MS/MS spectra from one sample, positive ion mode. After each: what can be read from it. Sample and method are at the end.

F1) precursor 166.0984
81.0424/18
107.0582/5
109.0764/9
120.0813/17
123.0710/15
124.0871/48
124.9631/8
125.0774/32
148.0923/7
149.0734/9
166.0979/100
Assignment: Ion formula probably C8H12N3O+. A better scan would help confirm this. tR 579 s.

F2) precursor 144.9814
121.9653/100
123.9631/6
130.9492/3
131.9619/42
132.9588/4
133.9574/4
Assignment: Reads as inorganic or metal-containing ion. (p = 0.80). tR 558 s.

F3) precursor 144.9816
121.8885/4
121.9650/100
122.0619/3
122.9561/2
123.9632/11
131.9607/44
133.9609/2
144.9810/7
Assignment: Reads as inorganic or metal-containing ion. (p = 0.80). tR 560 s.

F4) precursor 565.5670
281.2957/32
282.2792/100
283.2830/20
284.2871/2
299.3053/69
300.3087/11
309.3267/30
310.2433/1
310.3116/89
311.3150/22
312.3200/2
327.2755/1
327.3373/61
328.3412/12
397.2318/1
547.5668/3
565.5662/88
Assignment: Likely N-[2-(hexadecanoylamino)ethyl]octadecanamide, CCCCCCCCCCCCCCCCCC(=O)NCCNC(=O)CCCCCCCCCCCCCCC or a close isomer (C36H72N2O2, [M+H]+). Likely class: Fatty Acyls. (p = 0.73). tR 572 s.
Fragment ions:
  565.5662 C36H73N2O2+ (precursor)
  327.3373 C20H43N2O+
  310.3116 C20H40NO+
  309.3267 C20H41N2+
  299.3053 C18H39N2O+
  282.2792 C18H36NO+
  281.2957 C18H37N2+
Ranked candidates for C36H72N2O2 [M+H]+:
  N-[2-(hexadecanoylamino)ethyl]octadecanamide, CCCCCCCCCCCCCCCCCC(=O)NCCNC(=O)CCCCCCCCCCCCCCC (73%)
  something else (27%)

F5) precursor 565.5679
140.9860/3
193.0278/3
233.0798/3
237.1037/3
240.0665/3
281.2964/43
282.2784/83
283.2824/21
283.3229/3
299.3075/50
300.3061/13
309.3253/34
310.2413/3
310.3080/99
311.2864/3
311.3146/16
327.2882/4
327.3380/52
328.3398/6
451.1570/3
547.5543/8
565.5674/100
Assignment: Likely N-[2-(hexadecanoylamino)ethyl]octadecanamide, CCCCCCCCCCCCCCCCCC(=O)NCCNC(=O)CCCCCCCCCCCCCCC or a close isomer (C36H72N2O2, [M+H]+). (p = 0.72). tR 570 s.
Fragment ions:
  565.5674 C36H73N2O2+ (precursor)
  547.5543 C36H71N2O+ loss of H2O
  327.3380 C20H43N2O+
  310.3080 C20H40NO+
  309.3253 C20H41N2+
  282.2784 C18H36NO+
  281.2964 C18H37N2+
Ranked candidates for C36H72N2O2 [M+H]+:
  N-[2-(hexadecanoylamino)ethyl]octadecanamide, CCCCCCCCCCCCCCCCCC(=O)NCCNC(=O)CCCCCCCCCCCCCCC (72%)
  something else (28%)

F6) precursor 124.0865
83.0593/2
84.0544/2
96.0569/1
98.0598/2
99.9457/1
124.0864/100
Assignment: Composition C6H10N3+; not identified further. tR 502 s.

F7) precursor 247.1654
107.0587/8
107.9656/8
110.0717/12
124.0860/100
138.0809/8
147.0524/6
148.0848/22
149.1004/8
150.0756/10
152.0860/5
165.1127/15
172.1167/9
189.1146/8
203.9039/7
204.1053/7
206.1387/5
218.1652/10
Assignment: Ion formula probably C12H19N6+. A better scan would help confirm this. (p = 0.90). tR 597 s.
Fragment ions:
  206.1387 C10H16N5+ loss of C2H3N
  165.1127 C8H13N4+ loss of C4H6N2
  124.0860 C6H10N3+ loss of C6H9N3
  110.0717 C5H8N3+ loss of C7H11N3

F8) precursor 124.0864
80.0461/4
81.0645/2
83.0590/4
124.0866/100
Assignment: Ion formula probably C6H10N3+. tR 478 s.

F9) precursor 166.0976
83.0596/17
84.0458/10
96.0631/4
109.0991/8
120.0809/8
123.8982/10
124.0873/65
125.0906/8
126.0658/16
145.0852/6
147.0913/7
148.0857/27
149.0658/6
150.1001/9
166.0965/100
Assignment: Likely formula C8H11N3O ([M+H]+, ion C8H12N3O+). (p = 0.88). tR 578 s.
Fragment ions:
  166.0965 C8H12N3O+ (precursor)
  148.0857 C8H10N3+ loss of H2O
  126.0658 C5H8N3O+ loss of C3H4
  124.0873 C6H10N3+ loss of C2H2O
  83.0596 C4H7N2+ loss of C4H5NO
Ranked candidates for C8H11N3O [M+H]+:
  N-(2,4-diaminophenyl)acetamide, CC(=O)Nc1ccc(N)cc1N (11%)
  CC(=O)Nc1c(N)cccc1N (in silico) (7%)
  CC(=O)Nc1cc(C)cc(N)n1 (in silico) (4%)
  something else (78%)

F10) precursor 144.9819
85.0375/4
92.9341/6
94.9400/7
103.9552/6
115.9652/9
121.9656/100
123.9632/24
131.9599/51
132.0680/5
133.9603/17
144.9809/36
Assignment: Reads as inorganic or metal-containing ion. (p = 0.80). tR 559 s.

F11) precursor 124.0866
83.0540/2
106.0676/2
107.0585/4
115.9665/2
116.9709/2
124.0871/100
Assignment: Likely formula C6H9N3 ([M+H]+, ion C6H10N3+). tR 479 s.

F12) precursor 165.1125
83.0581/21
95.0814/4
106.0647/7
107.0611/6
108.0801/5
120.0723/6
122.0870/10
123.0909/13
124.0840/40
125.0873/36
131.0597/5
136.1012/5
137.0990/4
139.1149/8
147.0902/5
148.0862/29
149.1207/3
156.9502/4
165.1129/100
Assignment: Composition C8H13N4+; not identified further. A better scan would help confirm this. tR 597 s.

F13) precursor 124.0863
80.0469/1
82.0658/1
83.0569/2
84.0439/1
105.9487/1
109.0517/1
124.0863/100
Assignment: Composition C6H10N3+; not identified further. A better scan would help confirm this. tR 573 s.

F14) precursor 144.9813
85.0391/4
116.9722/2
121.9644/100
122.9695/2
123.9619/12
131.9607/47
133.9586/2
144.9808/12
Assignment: Reads as inorganic or metal-containing ion. (p = 0.80). tR 593 s.

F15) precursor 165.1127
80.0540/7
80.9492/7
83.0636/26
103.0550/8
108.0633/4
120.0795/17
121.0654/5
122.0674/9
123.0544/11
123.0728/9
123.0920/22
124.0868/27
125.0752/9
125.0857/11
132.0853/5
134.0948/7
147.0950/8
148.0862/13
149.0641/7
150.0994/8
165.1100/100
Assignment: Neutral losses: NH3 to 148.0862. Low-mass fragments fit 123.0920 C7H11N2+. Formula: undetermined. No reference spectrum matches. tR 597 s.

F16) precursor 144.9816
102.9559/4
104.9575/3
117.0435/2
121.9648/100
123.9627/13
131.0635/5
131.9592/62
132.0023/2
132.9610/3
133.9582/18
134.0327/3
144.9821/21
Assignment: Reads as inorganic or metal-containing ion. (p = 0.80). tR 592 s.

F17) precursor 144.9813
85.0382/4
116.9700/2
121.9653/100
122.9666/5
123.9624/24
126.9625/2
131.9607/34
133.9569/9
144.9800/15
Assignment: Reads as inorganic or metal-containing ion. (p = 0.80). tR 591 s.

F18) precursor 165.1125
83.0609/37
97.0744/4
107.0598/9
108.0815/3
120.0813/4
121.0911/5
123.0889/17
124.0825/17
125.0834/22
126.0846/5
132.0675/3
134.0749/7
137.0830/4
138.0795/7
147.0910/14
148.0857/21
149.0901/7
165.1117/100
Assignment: Ion formula probably C8H13N4+. A better scan would help confirm this. tR 598 s.

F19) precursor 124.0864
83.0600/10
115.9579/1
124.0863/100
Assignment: Composition C6H10N3+; not identified further. A better scan would help confirm this. (p = 0.98). tR 489 s.
Fragment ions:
  124.0863 C6H10N3+ (precursor)
  83.0600 C4H7N2+ loss of C2H3N

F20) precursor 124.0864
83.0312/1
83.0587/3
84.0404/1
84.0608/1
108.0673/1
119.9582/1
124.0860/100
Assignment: Composition C6H10N3+; not identified further. A better scan would help confirm this. tR 563 s.

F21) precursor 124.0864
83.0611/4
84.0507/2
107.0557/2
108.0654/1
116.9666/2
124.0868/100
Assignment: Composition C6H10N3+; not identified further. tR 507 s.

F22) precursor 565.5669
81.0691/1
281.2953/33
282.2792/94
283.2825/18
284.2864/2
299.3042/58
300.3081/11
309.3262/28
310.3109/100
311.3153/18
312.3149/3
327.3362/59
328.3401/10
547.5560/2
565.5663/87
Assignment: Likely N-[2-(hexadecanoylamino)ethyl]octadecanamide, CCCCCCCCCCCCCCCCCC(=O)NCCNC(=O)CCCCCCCCCCCCCCC or a close isomer (C36H72N2O2, [M+H]+). Likely class: Fatty Acyls. (p = 0.73). tR 573 s.
Fragment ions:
  565.5663 C36H73N2O2+ (precursor)
  327.3362 C20H43N2O+
  310.3109 C20H40NO+
  309.3262 C20H41N2+
  299.3042 C18H39N2O+
  282.2792 C18H36NO+
  281.2953 C18H37N2+
Ranked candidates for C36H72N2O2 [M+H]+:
  N-[2-(hexadecanoylamino)ethyl]octadecanamide, CCCCCCCCCCCCCCCCCC(=O)NCCNC(=O)CCCCCCCCCCCCCCC (73%)
  something else (27%)

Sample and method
Study organism: Homo sapiens
Mass spectrometer: maXis
Study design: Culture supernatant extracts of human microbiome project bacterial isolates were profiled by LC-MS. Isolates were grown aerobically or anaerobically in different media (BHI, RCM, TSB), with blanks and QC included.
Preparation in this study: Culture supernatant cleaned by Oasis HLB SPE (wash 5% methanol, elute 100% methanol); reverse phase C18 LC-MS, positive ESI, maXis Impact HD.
This injection: extract: SPE, 100% methanol elution; method: C18 reverse phase, positive ESI, maXis Impact HD; material: culture supernatant; strain: Staphylococcus caprae C87; medium: reinforced clostridial medium; setting: aerobic
Project: HMP cultures full set
Repository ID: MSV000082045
